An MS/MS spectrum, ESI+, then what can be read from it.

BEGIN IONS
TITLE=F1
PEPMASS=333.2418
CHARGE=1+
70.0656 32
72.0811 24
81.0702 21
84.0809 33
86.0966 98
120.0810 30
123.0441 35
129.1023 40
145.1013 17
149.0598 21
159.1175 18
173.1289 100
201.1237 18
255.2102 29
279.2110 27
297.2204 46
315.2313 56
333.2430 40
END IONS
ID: Losses from the precursor: H2O to 315.2313, 2 H2O to 297.2204, 3 H2O to 279.2110. Small ions: 159.1175 C12H15+, 145.1013 C11H13+, 120.0810 C8H10N+, 86.0966 C5H12N+, 84.0809 C5H10N+, 81.0702 C6H9+, 72.0811 C4H10N+, 70.0656 C4H8N+. Often a marker: 120.0810 (phenylalanine immonium), 86.0966 (leucine or isoleucine immonium), 84.0809 (lysine or pipecolate immonium); isomers are possible. No formula scored well. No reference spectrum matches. Elutes at 127 s.

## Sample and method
Sample origin: Rattus norvegicus
Mass spectrometer: Q Exactive
Material: feces
Title: ONR RatStudy
Tags: Sleep Deprivation
